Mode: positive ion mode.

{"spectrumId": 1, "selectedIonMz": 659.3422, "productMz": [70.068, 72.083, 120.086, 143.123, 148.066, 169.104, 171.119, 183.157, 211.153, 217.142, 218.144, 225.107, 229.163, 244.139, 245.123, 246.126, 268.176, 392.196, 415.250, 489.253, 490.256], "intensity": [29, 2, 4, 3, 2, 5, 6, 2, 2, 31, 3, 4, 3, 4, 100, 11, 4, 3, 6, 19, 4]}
Composition C32H47N6O9+; not identified further. This scan alone may not settle the call. RT = 224 s

{"spectrumId": 2, "selectedIonMz": 706.3260, "productMz": [70.068, 98.064, 101.075, 104.057, 120.085, 126.060, 167.124, 195.120, 198.132, 206.109, 216.107, 217.090, 226.127, 227.131, 234.118, 244.139, 251.131, 252.135, 279.127, 305.172, 313.164, 314.147, 323.184, 331.174, 332.178, 341.197, 428.231, 429.234], "intensity": [16, 3, 4, 3, 3, 7, 3, 7, 5, 4, 9, 9, 27, 3, 9, 4, 22, 3, 8, 3, 3, 7, 9, 55, 8, 5, 100, 20], "label": ["", "", "", "", "", "", "", "", "", "", "", "", "", "", "", "", "C11H23O4S+", "", "C13H19N4OS+", "", "", "C12H20N5O5+", "C18H27O5+", "C16H27O7+", "", "", "", ""]}
Ion C32H48N7O9S+, likely [M+H]+ of C32H47N7O9S; structure open. Likely class: Polypeptides. This scan alone may not settle the call. RT = 226 s.
Possible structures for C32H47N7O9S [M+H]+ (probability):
0.15 CSCCC(N)C(=O)NC(Cc1ccccc1)C(=O)N1CCCC1C(=O)N1CCCC1C(=O)NC(CCC(N)=O)C(=O)NC(CO)C(=O)O (in silico)
0.85 something else

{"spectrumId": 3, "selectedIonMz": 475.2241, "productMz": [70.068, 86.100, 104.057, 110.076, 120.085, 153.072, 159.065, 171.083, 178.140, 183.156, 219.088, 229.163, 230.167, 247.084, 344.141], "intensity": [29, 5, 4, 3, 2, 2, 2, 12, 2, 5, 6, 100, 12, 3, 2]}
Ion formula probably C20H35N4O7S+. This scan alone may not settle the call. RT = 226 s

{"spectrumId": 4, "selectedIonMz": 812.4548, "productMz": [70.068, 72.083, 158.098, 183.157, 186.094, 199.116, 211.152, 212.155, 215.148, 217.127, 218.130, 226.128, 226.164, 229.164, 244.139, 268.176, 285.167, 286.169, 294.192, 300.168, 312.204, 313.207, 318.178, 319.181, 491.303, 528.323, 529.325, 596.364], "intensity": [12, 16, 22, 45, 65, 15, 62, 8, 11, 88, 10, 8, 8, 28, 13, 12, 48, 7, 14, 8, 100, 16, 54, 9, 8, 28, 8, 11], "label": ["", "", "", "", "", "", "", "", "", "", "", "C8H20NO6+", "", "", "", "", "C11H21N6O3+", "", "C14H24N5O2+", "C13H18N9+", "C14H26N5O3+", "", "", "", "C17H43N6O10+", "", "", ""]}
Ion formula probably C36H62N9O12+. This scan alone may not settle the call. RT = 226 s

{"spectrumId": 5, "selectedIonMz": 706.3259, "productMz": [70.068, 101.075, 104.057, 120.086, 126.060, 195.121, 198.132, 206.108, 216.106, 217.091, 226.128, 227.130, 229.163, 234.118, 244.139, 251.131, 252.135, 279.128, 305.173, 313.164, 314.148, 323.185, 331.174, 332.178, 341.196, 428.231, 429.234, 430.238], "intensity": [13, 4, 3, 3, 8, 8, 5, 4, 9, 9, 28, 3, 3, 11, 4, 26, 3, 8, 3, 3, 7, 9, 54, 9, 6, 100, 21, 3], "label": ["", "", "", "", "", "", "C11H20NS+", "C6H16N5OS+", "", "", "C8H20NO6+", "", "", "C13H18N2S+•", "", "C11H23O4S+", "", "C13H19N4OS+", "", "", "", "", "", "", "", "", "", ""]}
Ion C32H48N7O9S+, likely [M+H]+ of C32H47N7O9S; structure open. Likely class: Polypeptides. This scan alone may not settle the call. RT = 227 s.
Possible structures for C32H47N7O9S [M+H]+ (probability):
0.15 CSCCC(N)C(=O)NC(Cc1ccccc1)C(=O)N1CCCC1C(=O)N1CCCC1C(=O)NC(CCC(N)=O)C(=O)NC(CO)C(=O)O (in silico)
0.85 something else

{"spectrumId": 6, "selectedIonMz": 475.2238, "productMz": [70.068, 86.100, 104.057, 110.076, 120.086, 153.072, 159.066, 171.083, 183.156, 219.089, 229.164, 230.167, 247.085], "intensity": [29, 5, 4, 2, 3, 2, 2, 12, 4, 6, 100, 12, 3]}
Composition C20H35N4O7S+; not identified further. This scan alone may not settle the call. RT = 227 s

{"spectrumId": 7, "selectedIonMz": 706.3259, "productMz": [70.068, 98.064, 101.075, 104.057, 120.085, 126.060, 167.125, 195.121, 198.132, 206.108, 216.107, 217.091, 226.128, 227.131, 229.164, 234.118, 244.139, 251.132, 252.135, 279.127, 314.149, 323.185, 331.175, 332.178, 341.197, 428.232, 429.235, 430.239], "intensity": [15, 3, 5, 4, 3, 7, 4, 9, 6, 5, 10, 10, 30, 3, 4, 11, 5, 25, 4, 7, 7, 8, 55, 7, 6, 100, 19, 3], "label": ["", "", "", "", "", "", "", "", "C11H20NS+", "", "", "", "C8H20NO6+", "", "", "C13H18N2S+•", "", "", "", "C13H19N4OS+", "", "C18H27O5+", "", "", "", "", "", ""]}
Ion C32H48N7O9S+, likely [M+H]+ of C32H47N7O9S; structure open. Likely class: Polypeptides. This scan alone may not settle the call. RT = 228 s.
Possible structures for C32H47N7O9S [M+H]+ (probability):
0.15 CSCCC(N)C(=O)NC(Cc1ccccc1)C(=O)N1CCCC1C(=O)N1CCCC1C(=O)NC(CCC(N)=O)C(=O)NC(CO)C(=O)O (in silico)
0.85 something else

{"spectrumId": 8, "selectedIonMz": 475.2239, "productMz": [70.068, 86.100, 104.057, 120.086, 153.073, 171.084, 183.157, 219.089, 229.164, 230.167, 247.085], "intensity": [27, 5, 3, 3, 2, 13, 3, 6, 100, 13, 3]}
Composition C20H35N4O7S+; not identified further. This scan alone may not settle the call. RT = 228 s

{"spectrumId": 9, "selectedIonMz": 642.3486, "productMz": [70.068, 86.100, 110.076, 115.091, 118.091, 143.124, 183.157, 198.132, 211.153, 212.113, 217.136, 226.128, 227.130, 229.128, 229.164, 230.124, 241.093, 244.140, 245.124, 258.119, 316.200, 355.176, 357.192, 413.256, 472.260, 473.263, 525.289, 640.394], "intensity": [62, 17, 7, 34, 18, 11, 15, 35, 13, 8, 10, 100, 13, 10, 18, 8, 9, 16, 14, 10, 6, 21, 18, 16, 67, 16, 11, 11], "label": ["", "", "", "", "", "", "", "", "C8H17N7+•", "C7H18NO6+", "", "C8H20NO6+", "", "C7H15N7O2+•", "", "C8H16N5O3+", "C9H13N4O4+", "C9H18N5O3+", "C9H17N4O4+", "C9H16N5O4+", "", "C21H25NO4+•", "", "", "C17H38N5O10+", "", "C20H41N6O10+", ""]}
Ion C28H48N7O10+, likely [M+H]+ of C28H47N7O10; structure open. This scan alone may not settle the call. RT = 229 s

{"spectrumId": 10, "selectedIonMz": 576.3525, "productMz": [70.068, 86.100, 110.076, 111.079, 116.076, 138.072, 166.068, 178.142, 179.145, 183.157, 184.161, 206.138, 211.153, 212.157, 223.165, 224.168, 229.165, 234.134, 251.161, 252.165, 326.221, 327.225, 461.308, 462.311], "intensity": [22, 7, 77, 5, 25, 13, 2, 33, 4, 78, 9, 8, 42, 5, 100, 13, 14, 3, 51, 7, 29, 5, 9, 2], "label": ["", "", "", "", "", "", "", "", "", "", "", "C9H20NO4+", "C8H17N7+•", "", "C9H23N2O4+", "", "C10H21N4O2+", "", "C11H19N6O+", "", "", "", "C20H41N6O6+", ""]}
Ion C28H46N7O6+, likely [M+H]+ of C28H45N7O6; structure open. Likely class: Polypeptides. This scan alone may not settle the call. RT = 230 s

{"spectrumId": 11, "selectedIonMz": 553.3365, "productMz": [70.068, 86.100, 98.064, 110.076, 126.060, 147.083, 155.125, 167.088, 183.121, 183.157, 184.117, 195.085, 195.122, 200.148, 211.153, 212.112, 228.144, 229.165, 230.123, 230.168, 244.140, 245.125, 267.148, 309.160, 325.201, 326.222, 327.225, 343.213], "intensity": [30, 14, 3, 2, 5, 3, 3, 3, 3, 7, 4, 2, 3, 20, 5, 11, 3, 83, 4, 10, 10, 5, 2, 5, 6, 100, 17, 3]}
Composition C26H45N6O7+; not identified further. This scan alone may not settle the call. RT = 230 s

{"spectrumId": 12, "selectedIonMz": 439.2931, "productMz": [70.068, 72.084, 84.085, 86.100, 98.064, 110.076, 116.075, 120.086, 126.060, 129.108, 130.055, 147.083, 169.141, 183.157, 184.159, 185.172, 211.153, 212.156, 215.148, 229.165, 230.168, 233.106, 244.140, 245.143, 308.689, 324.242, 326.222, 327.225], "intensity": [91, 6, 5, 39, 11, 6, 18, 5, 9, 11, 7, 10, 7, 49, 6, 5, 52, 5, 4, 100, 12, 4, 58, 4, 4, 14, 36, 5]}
Composition C22H39N4O5+; not identified further. This scan alone may not settle the call. RT = 230 s

{"spectrumId": 13, "selectedIonMz": 730.3627, "productMz": [70.068, 84.084, 101.111, 110.076, 129.108, 130.092, 147.082, 147.119, 155.088, 167.089, 169.141, 197.137, 217.143, 218.147, 226.165, 229.164, 235.129, 244.139, 244.176, 245.139, 245.178, 253.140, 284.138, 339.252, 340.148, 341.151, 391.250, 652.430], "intensity": [54, 10, 3, 6, 26, 5, 4, 20, 3, 5, 8, 7, 37, 6, 19, 16, 3, 20, 100, 10, 11, 4, 7, 4, 15, 3, 4, 7], "label": ["", "", "", "", "", "", "", "", "", "", "", "C12H21S+", "C11H21O4+", "", "", "", "", "C9H18N5O3+", "C10H22N5O2+", "", "", "", "", "", "C19H22N3OS+", "", "", ""]}
Ion C35H52N7O8S+, likely [M+H]+ of C35H51N7O8S; structure open. Likely class: Carboxylic acids and derivatives. This scan alone may not settle the call. RT = 230 s

{"spectrumId": 14, "selectedIonMz": 576.3524, "productMz": [70.068, 86.100, 110.076, 111.079, 116.076, 138.072, 166.069, 178.142, 179.145, 183.157, 184.161, 206.138, 211.154, 212.157, 223.165, 224.169, 229.165, 234.135, 251.162, 252.165, 326.222, 327.225, 330.207, 461.308, 462.310], "intensity": [22, 7, 81, 5, 25, 12, 2, 34, 4, 79, 9, 8, 40, 5, 100, 12, 14, 3, 51, 7, 27, 5, 2, 8, 2], "label": ["", "", "", "", "", "", "", "", "", "", "", "C9H20NO4+", "C8H17N7+•", "", "C9H23N2O4+", "", "C10H21N4O2+", "", "C11H19N6O+", "", "C20H28N3O+", "", "", "C20H41N6O6+", ""]}
Ion C28H46N7O6+, likely [M+H]+ of C28H45N7O6; structure open. Likely class: Polypeptides. This scan alone may not settle the call. RT = 231 s

{"spectrumId": 15, "selectedIonMz": 553.3369, "productMz": [70.068, 86.100, 98.065, 126.061, 141.109, 147.083, 155.124, 167.089, 183.121, 183.157, 184.116, 195.085, 200.148, 211.154, 212.112, 226.128, 228.145, 229.165, 230.123, 230.168, 239.149, 244.140, 245.125, 309.159, 325.202, 326.222, 327.225, 343.213], "intensity": [32, 13, 3, 4, 2, 3, 5, 2, 4, 7, 3, 3, 17, 5, 10, 2, 4, 87, 3, 10, 3, 12, 4, 3, 8, 100, 17, 3], "label": ["", "", "", "", "", "", "", "", "", "", "", "", "", "C10H19N4O+", "C7H18NO6+", "", "", "C10H21N4O2+", "", "", "", "C9H18N5O3+", "", "", "C18H29O5+", "", "", ""]}
Tentatively CCC(C)C(NC(=O)C(N)CC(N)=O)C(=O)N1CCCC1C(=O)N1CCCC1C(=O)NC(CC(C)C)C(=O)O or a related isomer (C26H44N6O7, [M+H]+). This scan alone may not settle the call. RT = 231 s.
Possible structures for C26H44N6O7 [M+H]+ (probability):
0.28 CCC(C)C(NC(=O)C(N)CC(N)=O)C(=O)N1CCCC1C(=O)N1CCCC1C(=O)NC(CC(C)C)C(=O)O
0.08 CCC(C)C(NC(=O)C1CCCN1C(=O)C1CCCN1C(=O)C(NC(=O)C(N)CC(N)=O)C(C)CC)C(=O)O (in silico)
0.64 something else

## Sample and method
Source: Burkholderia
Mass spectrometer: impact
Preparation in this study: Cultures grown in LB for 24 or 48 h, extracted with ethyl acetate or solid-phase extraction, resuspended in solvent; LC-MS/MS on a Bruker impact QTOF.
Genotype: hmgA variant
Extract: solid-phase extraction
Strain: Burkholderia cenocepacia J2315
Medium: LB
Project: Burkholderia trimethoprim LB
Repository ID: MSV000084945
